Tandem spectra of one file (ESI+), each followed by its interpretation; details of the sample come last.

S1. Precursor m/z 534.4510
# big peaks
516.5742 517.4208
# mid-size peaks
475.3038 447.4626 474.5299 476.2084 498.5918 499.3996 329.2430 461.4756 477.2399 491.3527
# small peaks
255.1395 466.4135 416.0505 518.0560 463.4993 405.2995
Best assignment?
Ion formula probably C33H60NO4+. Elutes at 82.0 min.

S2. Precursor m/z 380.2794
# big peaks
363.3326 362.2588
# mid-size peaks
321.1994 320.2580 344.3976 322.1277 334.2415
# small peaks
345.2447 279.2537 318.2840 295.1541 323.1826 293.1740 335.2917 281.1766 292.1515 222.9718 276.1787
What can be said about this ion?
Ion formula probably C22H38NO4+. Some main peaks are unassigned, so the spectrum may be mixed. Elutes at 82.0 min.

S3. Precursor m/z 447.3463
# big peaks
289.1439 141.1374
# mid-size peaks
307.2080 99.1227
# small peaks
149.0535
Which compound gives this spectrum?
Ion formula probably C28H47O4+. A better scan would help confirm this. Some main peaks are unassigned, so the spectrum may be mixed. Elutes at 82.0 min.

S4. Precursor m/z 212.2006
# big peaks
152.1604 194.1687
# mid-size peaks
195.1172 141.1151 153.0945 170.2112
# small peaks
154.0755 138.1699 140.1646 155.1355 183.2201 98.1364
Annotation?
Ion formula probably C13H26NO+. Some main peaks are unassigned, so the spectrum may be mixed. Elutes at 82.1 min.

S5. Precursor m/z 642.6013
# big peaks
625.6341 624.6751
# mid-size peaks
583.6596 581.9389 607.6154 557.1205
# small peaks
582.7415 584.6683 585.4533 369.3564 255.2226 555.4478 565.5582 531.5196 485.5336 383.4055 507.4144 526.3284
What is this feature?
Ion formula probably C39H80NO5+. Elutes at 82.1 min.

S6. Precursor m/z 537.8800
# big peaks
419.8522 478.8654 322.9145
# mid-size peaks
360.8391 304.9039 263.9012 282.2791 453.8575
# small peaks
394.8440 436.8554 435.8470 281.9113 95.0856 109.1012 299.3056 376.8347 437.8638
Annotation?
Reads as inorganic or metal-containing ion. Elutes at 82.2 min.

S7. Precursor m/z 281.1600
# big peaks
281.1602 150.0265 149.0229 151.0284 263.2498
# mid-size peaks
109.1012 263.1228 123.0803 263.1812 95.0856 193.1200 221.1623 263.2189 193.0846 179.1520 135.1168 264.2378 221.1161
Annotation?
No confident match or formula. Elutes at 82.2 min.

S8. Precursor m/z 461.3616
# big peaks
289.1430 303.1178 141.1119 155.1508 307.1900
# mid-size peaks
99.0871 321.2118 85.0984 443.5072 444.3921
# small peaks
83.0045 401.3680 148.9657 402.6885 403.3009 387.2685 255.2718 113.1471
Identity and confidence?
Ion formula C29H49O4+; adduct and structure open. A better scan would help confirm this. Some main peaks are unassigned, so the spectrum may be mixed. Elutes at 82.2 min.

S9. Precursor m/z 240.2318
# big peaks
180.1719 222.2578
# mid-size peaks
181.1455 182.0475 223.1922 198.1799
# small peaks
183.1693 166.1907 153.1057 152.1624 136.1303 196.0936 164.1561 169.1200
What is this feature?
Ion formula probably C15H30NO+. Some main peaks are unassigned, so the spectrum may be mixed. Elutes at 82.3 min.

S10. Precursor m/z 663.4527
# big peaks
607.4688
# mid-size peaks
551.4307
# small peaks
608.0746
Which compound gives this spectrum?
Ion formula C42H64O4P+; adduct and structure open. A better scan would help confirm this. Elutes at 82.4 min.

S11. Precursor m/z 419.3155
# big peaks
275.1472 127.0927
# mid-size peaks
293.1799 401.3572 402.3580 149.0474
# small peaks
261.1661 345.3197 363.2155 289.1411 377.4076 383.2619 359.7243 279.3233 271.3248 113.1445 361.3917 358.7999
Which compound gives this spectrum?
Ion formula probably C26H43O4+. A better scan would help confirm this. Some main peaks are unassigned, so the spectrum may be mixed. Elutes at 82.4 min.

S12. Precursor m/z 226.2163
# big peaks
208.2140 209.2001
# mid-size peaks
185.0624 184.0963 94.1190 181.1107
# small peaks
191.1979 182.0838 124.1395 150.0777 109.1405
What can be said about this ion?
Ion formula C14H28NO+; adduct and structure open. A better scan would help confirm this. Some main peaks are unassigned, so the spectrum may be mixed. Elutes at 82.4 min.

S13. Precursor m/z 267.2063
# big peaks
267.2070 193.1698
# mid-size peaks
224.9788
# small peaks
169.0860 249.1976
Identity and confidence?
Likely formula C15H26N2O2 ([M+H]+, ion C15H27N2O2+). Elutes at 82.5 min.
Assigned peaks: m/z 193.1698 C12H21N2+; m/z 249.1976 C15H25N2O+; m/z 267.2070 precursor

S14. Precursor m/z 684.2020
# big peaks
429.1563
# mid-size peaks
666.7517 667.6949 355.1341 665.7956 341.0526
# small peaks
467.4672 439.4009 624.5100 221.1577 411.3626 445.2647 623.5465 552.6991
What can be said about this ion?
Reads as siloxane background ion. A better scan would help confirm this. Elutes at 82.6 min.

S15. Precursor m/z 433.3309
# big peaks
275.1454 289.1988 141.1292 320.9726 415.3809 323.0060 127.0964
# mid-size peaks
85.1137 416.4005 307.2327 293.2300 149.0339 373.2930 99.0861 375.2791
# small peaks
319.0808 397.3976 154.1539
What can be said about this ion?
Ion formula probably C27H45O4+. Some main peaks are unassigned, so the spectrum may be mixed. Elutes at 82.6 min.

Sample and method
Sample origin: Mus musculus; MERS coronavirus
Acquired on: LTQ Orbitrap Velos
Dose: 5x10^4 pfu
Material: lung
Treatment: icMERS-CoV MA1 infection, 5x10^4 pfu
Strain: C57BL/6J-hDPP4
Method: lipidomics LC-MS/MS positive mode, LTQ Orbitrap Velos, HSS T3
Time: day 7
Title: Mouse lung lipidome response to an icMERS coronavirus MM001
Keywords: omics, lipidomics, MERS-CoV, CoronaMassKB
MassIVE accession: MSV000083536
